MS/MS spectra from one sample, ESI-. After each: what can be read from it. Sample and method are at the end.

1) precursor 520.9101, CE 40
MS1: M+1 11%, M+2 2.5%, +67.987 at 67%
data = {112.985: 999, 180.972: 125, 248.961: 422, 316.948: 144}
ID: Likely inorganic or metal-containing ion. Confidence 0.80. Retention time: 10.1 min.

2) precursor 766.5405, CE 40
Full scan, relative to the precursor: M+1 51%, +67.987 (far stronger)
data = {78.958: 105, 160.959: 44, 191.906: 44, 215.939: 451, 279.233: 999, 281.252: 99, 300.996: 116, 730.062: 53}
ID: Ion formula probably C43H77NO8P-. Retention time: 10.1 min.

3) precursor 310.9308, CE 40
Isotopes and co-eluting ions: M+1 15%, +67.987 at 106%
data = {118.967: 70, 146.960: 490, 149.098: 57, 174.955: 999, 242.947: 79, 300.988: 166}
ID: Likely inorganic or metal-containing ion. Confidence 0.80. Retention time: 10.1 min.

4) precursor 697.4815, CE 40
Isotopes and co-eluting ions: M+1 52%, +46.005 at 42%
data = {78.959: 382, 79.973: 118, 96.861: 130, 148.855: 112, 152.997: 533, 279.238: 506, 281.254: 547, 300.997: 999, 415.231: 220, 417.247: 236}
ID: The ion is C39H70O8P-. Retention time: 10.1 min.

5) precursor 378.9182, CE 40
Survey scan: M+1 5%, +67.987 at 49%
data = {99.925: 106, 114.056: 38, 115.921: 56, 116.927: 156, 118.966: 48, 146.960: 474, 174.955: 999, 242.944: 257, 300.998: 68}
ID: Likely inorganic or metal-containing ion. Confidence 0.80. Retention time: 10.1 min.

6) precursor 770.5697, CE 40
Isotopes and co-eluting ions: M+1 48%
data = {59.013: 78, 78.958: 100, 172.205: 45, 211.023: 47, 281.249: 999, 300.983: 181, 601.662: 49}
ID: Ion formula probably C43H81NO8P-. Retention time: 10.1 min.

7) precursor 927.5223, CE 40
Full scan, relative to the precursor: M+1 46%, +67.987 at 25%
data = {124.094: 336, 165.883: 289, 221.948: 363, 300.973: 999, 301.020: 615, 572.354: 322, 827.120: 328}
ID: A weak lead: PI 36:3, C45H81O13P, [M-H+HCOONa]-. Another ion of the same compound would help confirm this. Confidence 0.66. Retention time: 10.1 min.
Assigned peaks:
- 572.354 C30H52O10-•
- 300.973 C10H6O9P-

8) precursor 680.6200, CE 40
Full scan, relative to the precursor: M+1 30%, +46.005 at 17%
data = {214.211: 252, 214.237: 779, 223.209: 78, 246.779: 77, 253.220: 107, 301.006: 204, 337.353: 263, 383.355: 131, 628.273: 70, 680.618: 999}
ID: The ion is C42H82NO5-. A better scan would help confirm this. Some main peaks are unassigned, so the spectrum may be mixed. Retention time: 10.1 min.

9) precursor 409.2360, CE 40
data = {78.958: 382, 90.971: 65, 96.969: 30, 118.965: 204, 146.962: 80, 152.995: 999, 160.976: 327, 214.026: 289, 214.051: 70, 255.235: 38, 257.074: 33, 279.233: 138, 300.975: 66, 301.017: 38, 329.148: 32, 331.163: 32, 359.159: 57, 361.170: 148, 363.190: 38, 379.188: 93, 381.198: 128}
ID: Likely the lipid LPA 16:0 (C19H39O7P, [M-H]-). Confidence 0.84. The spectrum may be mixed. Retention time: 10.1 min.
Assigned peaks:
- 379.188 C17H32O7P- (loss of C2H6)
- 152.995 C3H6O5P-
- 78.958 O3P-

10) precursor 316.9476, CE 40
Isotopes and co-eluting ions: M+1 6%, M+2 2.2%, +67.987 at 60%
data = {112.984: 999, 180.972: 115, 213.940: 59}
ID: Reads as salt cluster ion (C5HO6F6Na2-). Confidence 0.95. Retention time: 10.1 min.

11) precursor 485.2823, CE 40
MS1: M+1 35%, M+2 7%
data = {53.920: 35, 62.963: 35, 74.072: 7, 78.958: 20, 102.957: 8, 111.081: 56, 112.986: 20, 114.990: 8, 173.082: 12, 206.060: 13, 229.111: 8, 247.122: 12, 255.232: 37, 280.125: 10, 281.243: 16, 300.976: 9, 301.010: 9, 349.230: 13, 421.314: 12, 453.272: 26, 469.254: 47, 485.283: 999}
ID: No confident match or formula. Retention time: 10.1 min.

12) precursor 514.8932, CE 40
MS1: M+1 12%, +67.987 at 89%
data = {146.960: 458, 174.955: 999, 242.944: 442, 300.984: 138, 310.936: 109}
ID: Likely inorganic or metal-containing ion. A better scan would help confirm this. Confidence 0.78. Retention time: 10.1 min.

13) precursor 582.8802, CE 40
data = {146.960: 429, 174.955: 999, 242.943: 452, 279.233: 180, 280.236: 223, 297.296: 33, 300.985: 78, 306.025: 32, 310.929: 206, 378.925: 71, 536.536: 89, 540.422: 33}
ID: Likely inorganic or metal-containing ion. Confidence 0.80. The spectrum may be mixed. Retention time: 10.1 min.

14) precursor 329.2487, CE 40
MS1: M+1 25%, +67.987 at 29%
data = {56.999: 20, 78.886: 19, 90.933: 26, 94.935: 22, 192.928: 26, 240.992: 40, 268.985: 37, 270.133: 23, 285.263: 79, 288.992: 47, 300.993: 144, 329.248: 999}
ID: Ion formula probably C22H33O2-. A better scan would help confirm this. Retention time: 10.1 min.

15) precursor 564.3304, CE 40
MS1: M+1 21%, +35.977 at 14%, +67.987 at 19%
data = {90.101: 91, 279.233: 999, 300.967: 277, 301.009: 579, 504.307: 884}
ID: Ion formula probably C27H51NO9P-. Retention time: 10.1 min.

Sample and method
Organism: Triticum aestivum
Mass spectrometer: Thermo Q Exactive HF-X Orbitrap
Study design: Two high-quality wheat cultivars with different processing quality were compared by untargeted metabolomics of mature grains. The design compares cultivar ZM7698 with ZM22 (the control), with six replicates each, in positive and negative ionisation modes.
Material: grain
Strain: Zhoumai 22
Method: negative polarity, C18
Extract: 80% methanol
Sample metadata: sample source: wheat grains
Dataset: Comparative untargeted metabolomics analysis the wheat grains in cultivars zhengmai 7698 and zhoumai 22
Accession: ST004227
